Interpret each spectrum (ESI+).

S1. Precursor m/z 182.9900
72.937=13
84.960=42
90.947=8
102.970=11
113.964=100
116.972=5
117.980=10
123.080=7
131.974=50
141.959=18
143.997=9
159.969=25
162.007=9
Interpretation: Likely inorganic or metal-containing ion. Eluted at 2.2 min.

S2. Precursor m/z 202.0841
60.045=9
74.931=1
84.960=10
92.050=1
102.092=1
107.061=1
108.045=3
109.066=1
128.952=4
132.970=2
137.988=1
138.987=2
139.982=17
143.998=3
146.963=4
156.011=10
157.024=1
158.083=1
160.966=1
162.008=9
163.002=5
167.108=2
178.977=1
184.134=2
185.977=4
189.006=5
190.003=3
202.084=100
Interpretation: The ion is C10H13NNaO2+. Another ion of the same compound would help confirm this. Eluted at 2.2 min.

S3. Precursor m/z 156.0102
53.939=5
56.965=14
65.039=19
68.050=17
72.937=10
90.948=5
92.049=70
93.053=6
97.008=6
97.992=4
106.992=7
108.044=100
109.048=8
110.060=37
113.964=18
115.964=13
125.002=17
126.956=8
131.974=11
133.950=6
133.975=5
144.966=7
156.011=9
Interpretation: Best ion formula, uncertain: C6H6NO2S+. This scan alone may not settle the call. Eluted at 2.2 min.
Annotated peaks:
m/z 156.011 C6H6NO2S+ (precursor)
m/z 113.964 C3NO2S+ (loss of C3H6)
m/z 108.044 C6H6NO+ (loss of OS)
m/z 92.049 C6H6N+ (loss of O2S)
m/z 68.050 C4H6N+ (loss of C2O2S)
m/z 65.039 C5H5+ (loss of CHNO2S)
Possible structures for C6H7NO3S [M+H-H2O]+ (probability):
Sulfanilic acid, Nc1ccc(S(=O)(=O)O)cc1 (0.30)
none of these (0.70)

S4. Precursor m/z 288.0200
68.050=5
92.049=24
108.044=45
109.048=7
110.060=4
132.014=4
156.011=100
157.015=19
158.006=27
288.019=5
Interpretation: [M+H]+ of C10H10ClN3O3S; best candidate, uncertain: Cc1onc(NS(=O)(=O)c2ccc(N)cc2)c1Cl. Eluted at 2.3 min.
Annotated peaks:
m/z 288.019 C10H11ClN3O3S+ (precursor)
m/z 156.011 C6H6NO2S+ (loss of C4H5ClN2O)
m/z 110.060 C6H8NO+ (loss of C4H3ClN2O2S)
m/z 108.044 C6H6NO+ (loss of C4H5ClN2O2S)
m/z 92.049 C6H6N+ (loss of C4H5ClN2O3S)
m/z 68.050 C4H6N+
Possible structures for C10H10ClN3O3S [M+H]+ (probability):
Cc1onc(NS(=O)(=O)c2ccc(N)cc2)c1Cl (0.67)
none of these (0.33)

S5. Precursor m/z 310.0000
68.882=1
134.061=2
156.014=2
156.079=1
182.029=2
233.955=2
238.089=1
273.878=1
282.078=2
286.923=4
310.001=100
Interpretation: The ion is C10H10ClN3NaO3S+. Another ion of the same compound would help confirm this. Eluted at 2.3 min.

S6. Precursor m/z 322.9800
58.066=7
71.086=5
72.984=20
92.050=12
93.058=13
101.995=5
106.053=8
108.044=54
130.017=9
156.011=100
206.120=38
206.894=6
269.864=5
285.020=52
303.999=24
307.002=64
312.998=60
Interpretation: Low-mass fragments fit 92.050 C6H6N+, 58.066 C3H8N+. No confident formula. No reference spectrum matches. Eluted at 2.3 min.

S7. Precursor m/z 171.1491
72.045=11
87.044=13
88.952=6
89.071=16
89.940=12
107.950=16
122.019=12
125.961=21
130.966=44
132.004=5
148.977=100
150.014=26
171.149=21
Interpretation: Best ion formula, uncertain: C9H19N2O+. Some main peaks are unassigned, so the spectrum may be mixed. Eluted at 2.3 min.

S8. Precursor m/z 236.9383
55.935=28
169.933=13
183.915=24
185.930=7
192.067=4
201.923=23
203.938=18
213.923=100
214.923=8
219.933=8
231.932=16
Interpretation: Likely inorganic or metal-containing ion. Eluted at 2.3 min.

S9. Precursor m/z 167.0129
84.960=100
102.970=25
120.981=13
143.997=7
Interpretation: Likely inorganic or metal-containing ion. Eluted at 2.3 min.

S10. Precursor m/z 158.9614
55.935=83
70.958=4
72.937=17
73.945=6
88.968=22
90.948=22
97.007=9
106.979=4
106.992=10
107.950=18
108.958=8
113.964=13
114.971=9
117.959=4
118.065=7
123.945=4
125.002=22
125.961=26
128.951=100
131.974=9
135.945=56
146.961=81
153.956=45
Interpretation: Likely inorganic or metal-containing ion. Eluted at 2.3 min.

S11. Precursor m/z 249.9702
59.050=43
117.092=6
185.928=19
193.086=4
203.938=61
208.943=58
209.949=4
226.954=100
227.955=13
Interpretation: Likely inorganic or metal-containing ion. Eluted at 2.3 min.

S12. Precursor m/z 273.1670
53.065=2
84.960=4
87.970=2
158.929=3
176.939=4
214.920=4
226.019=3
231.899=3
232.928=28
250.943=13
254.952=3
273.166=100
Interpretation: Likely inorganic or metal-containing ion. This scan alone may not settle the call. Eluted at 2.3 min.

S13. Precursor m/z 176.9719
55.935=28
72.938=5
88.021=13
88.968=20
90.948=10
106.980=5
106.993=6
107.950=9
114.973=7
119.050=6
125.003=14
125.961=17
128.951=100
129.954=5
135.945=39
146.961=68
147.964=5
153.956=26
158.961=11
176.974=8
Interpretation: Likely inorganic or metal-containing ion. Eluted at 2.4 min.

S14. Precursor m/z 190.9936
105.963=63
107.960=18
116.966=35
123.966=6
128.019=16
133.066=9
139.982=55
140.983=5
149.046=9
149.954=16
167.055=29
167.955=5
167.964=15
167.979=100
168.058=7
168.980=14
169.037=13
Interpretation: Likely inorganic or metal-containing ion. Eluted at 2.4 min.

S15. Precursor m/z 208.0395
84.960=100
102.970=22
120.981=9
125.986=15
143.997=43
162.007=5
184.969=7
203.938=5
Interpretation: Probably not a sample metabolite as such: calcium adduct ion, CaC7H10N3O2+. Eluted at 2.4 min.

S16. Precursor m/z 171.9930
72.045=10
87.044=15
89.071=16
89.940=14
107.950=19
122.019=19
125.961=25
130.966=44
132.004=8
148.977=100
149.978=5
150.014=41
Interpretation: Likely inorganic or metal-containing ion. Eluted at 2.4 min.

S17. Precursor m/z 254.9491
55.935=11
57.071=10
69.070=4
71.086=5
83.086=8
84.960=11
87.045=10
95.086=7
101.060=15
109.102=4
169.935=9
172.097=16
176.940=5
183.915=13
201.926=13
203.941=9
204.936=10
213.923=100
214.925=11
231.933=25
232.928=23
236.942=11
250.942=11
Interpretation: Likely inorganic or metal-containing ion. Eluted at 2.5 min.

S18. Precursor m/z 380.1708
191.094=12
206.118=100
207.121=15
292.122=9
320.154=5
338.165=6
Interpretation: C19H26NO7+; most likely C19H25NO7 as [M+H]+. No structure assigned. Eluted at 2.5 min.
Annotated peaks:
m/z 206.118 C12H16NO2+ (loss of C7H10O5)

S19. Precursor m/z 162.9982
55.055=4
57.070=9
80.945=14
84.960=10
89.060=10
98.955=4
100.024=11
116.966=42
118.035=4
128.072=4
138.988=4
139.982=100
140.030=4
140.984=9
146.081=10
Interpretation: Likely inorganic or metal-containing ion. Eluted at 2.5 min.

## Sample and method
Acquired on: Q Exactive
Study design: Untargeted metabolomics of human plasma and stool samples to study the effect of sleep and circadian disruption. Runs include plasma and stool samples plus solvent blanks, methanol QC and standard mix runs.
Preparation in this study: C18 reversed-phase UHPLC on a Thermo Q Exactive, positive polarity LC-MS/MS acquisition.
Sample metadata: method: C18 RP-UHPLC, positive mode, Q Exactive; run type: standard
Study: ONR HumanStudy
